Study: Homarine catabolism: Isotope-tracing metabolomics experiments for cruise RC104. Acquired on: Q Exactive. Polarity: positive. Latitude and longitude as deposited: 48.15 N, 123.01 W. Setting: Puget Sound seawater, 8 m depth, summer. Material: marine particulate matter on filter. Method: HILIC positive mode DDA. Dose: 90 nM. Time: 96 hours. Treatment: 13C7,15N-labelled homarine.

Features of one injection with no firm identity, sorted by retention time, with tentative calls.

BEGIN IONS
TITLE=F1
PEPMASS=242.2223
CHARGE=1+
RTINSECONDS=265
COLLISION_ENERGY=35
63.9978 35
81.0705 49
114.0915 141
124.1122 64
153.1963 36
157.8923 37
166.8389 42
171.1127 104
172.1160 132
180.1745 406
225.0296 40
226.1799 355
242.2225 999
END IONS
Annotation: Small ions: 124.1122 C8H14N+, 114.0915 C6H12NO+, 81.0705 C6H9+.

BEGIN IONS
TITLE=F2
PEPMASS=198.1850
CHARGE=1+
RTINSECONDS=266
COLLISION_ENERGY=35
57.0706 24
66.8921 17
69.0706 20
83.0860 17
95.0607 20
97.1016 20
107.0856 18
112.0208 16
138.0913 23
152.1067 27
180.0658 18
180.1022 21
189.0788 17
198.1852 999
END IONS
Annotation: Tentative composition C12H24NO+. The spectrum may be mixed.

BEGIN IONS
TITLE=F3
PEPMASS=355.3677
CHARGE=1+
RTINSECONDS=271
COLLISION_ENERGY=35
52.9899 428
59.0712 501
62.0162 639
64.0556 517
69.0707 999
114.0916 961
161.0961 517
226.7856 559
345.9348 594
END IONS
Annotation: Composition C22H47N2O+; not identified further. Another ion of the same compound would help confirm this.

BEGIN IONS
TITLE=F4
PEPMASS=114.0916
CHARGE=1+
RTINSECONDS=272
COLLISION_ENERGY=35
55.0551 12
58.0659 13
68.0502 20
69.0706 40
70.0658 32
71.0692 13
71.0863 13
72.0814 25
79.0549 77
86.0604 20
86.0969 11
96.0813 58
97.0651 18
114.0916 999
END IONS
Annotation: Tentatively Caprolactam, OC1=NCCCCC1 (C6H11NO, [M+H]+). (p = 0.68).
Chance of each structure for C6H11NO [M+H]+: Caprolactam, OC1=NCCCCC1, p=0.68; other, p=0.32
Assigned peaks: m/z 55.0551 C4H7+; m/z 58.0659 C3H8N+; m/z 68.0502 C4H6N+; m/z 69.0706 C5H9+; m/z 70.0658 C4H8N+; m/z 71.0863 C5H11+; m/z 72.0814 C4H10N+; m/z 79.0549 C6H7+; m/z 86.0604 C4H8NO+; m/z 86.0969 C5H12N+; m/z 96.0813 C6H10N+; m/z 97.0651 C6H9O+; m/z 114.0916 C6H12NO+ precursor

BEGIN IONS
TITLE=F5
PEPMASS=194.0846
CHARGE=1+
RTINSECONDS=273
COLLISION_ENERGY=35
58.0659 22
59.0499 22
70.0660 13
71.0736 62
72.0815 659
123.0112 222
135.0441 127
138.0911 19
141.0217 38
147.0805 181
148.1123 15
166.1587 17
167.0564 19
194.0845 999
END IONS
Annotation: Tentative composition C7H16NO3S+. (p = 0.77).
Assigned peaks: m/z 72.0815 C4H10N+; m/z 123.0112 C3H7O3S+; m/z 194.0845 C7H16NO3S+ precursor

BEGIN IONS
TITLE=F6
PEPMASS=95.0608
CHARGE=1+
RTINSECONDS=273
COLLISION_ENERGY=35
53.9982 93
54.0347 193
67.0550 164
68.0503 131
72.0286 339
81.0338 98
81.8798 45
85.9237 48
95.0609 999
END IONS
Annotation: Mass differences fit HCN to 68.0503. The spectrum may be mixed.

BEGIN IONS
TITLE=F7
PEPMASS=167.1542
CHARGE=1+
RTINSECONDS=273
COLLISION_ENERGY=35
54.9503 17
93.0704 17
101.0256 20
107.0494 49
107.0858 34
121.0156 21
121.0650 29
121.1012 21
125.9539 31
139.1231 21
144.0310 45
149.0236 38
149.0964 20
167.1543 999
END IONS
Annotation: Tentative composition C10H19N2+. This scan alone may not settle the call.

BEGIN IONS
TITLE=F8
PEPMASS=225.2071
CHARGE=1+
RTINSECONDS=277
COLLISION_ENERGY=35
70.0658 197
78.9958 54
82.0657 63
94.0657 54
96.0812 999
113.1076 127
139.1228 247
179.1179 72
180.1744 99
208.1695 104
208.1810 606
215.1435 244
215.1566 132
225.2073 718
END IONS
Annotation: Likely formula C12H24N4 ([M+H]+, ion C12H25N4+). (p = 0.89).
Chance of each structure for C12H24N4 [M+H]+: CC1CC2NC(C)NC3NC(C)CC(N1)C23, p=0.14; 5,12-dimethyl-1,4,8,11-tetrazacyclotetradeca-4,11-diene, CC1=NCCNCCC(C)=NCCNCC1, p=0.10; CC1CC2NC(C)CC3NC(C)CC(N1)N32, p=0.04; other, p=0.72
Assigned peaks: m/z 70.0658 C4H8N+; m/z 82.0657 C5H8N+; m/z 94.0657 C6H8N+; m/z 96.0812 C6H10N+; m/z 113.1076 C6H13N2+; m/z 139.1228 C8H15N2+; m/z 208.1810 C12H22N3+; m/z 225.2073 C12H25N4+ precursor

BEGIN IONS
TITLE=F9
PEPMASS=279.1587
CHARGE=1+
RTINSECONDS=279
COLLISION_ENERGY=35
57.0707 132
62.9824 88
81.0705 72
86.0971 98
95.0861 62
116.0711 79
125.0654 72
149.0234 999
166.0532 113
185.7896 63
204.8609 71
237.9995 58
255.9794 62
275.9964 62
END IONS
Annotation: Likely formula C16H22O4 ([M+H]+, ion C16H23O4+). (p = 0.86).
Chance of each structure for C16H22O4 [M+H]+: Dibutyl phthalate, CCCCOC(=O)c1ccccc1C(=O)OCCCC, p=0.30; Diisobutyl phthalate, CC(C)COC(=O)c1ccccc1C(=O)OCC(C)C, p=0.08; MEHP, CCCCC(CC)COC(=O)c1ccccc1C(=O)O, p=0.04; other, p=0.58
Assigned peaks: m/z 57.0707 C4H9+; m/z 81.0705 C6H9+; m/z 95.0861 C7H11+; m/z 149.0234 C8H5O3+

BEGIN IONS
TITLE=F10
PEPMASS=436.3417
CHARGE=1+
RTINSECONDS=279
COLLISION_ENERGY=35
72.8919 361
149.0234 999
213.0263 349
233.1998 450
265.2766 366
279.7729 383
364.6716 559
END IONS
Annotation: Tentative composition C26H46NO4+. Class: Benzene and substituted derivatives. (p = 0.74).
Assigned peaks: m/z 149.0234 C8H5O3+

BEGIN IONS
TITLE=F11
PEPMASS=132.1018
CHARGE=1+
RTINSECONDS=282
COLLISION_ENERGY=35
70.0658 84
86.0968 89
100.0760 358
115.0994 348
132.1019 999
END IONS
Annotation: Likely formula C6H13NO2 ([M+H]+, ion C6H14NO2+). (p = 0.82).
Chance of each structure: 4-ethyl-4-hydroxymorpholin-4-ium, CC[N+]1(O)CCOCC1 as [M]+, p=0.07; 1-nitrohexane, CCCCCC[N+](=O)[O-] as [M+H]+, p=0.03; other, p=0.90
Assigned peaks: m/z 70.0658 C4H8N+; m/z 86.0968 C5H12N+; m/z 100.0760 C5H10NO+; m/z 132.1019 C6H14NO2+ precursor

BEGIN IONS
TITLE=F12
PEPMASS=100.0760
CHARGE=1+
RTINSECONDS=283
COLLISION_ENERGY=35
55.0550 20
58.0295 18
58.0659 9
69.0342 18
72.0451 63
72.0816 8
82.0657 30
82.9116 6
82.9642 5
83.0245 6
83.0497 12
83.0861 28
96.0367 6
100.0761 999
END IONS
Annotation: Likely formula C5H9NO ([M+H]+, ion C5H10NO+). (p = 0.87).
Chance of each structure for C5H9NO [M+H]+: Butyl isocyanate, CCCCN=C=O, p=0.08; 4-ethylazetidin-2-one, CCC1CC(=O)N1, p=0.07; other, p=0.85
Assigned peaks: m/z 55.0550 C4H7+; m/z 58.0295 C2H4NO+; m/z 58.0659 C3H8N+; m/z 69.0342 C4H5O+; m/z 72.0451 C3H6NO+; m/z 72.0816 C4H10N+; m/z 82.0657 C5H8N+; m/z 83.0497 C5H7O+; m/z 100.0761 C5H10NO+ precursor

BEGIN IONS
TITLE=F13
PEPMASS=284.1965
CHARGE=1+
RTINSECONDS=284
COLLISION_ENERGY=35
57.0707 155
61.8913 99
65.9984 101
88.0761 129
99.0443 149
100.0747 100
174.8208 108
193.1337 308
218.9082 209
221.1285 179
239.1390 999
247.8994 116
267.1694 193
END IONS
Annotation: Tentative composition C14H26N3O3+. (p = 0.86).
Assigned peaks: m/z 57.0707 C4H9+; m/z 65.9984 C3NO+; m/z 88.0761 C4H10NO+; m/z 99.0443 C5H7O2+; m/z 193.1337 C11H17N2O+; m/z 221.1285 C12H17N2O2+; m/z 239.1390 C12H19N2O3+

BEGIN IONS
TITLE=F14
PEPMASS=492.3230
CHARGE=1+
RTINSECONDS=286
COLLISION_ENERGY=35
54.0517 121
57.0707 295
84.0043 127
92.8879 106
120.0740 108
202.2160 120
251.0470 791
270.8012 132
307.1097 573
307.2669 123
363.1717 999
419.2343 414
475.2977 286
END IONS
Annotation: Likely formula C28H43O4P ([M+NH4]+, ion C28H47NO4P+).

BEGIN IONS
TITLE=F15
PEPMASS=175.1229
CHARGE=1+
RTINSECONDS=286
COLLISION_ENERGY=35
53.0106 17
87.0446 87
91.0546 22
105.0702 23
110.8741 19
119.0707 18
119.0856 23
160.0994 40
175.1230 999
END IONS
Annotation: Tentative composition C11H15N2+. This scan alone may not settle the call.
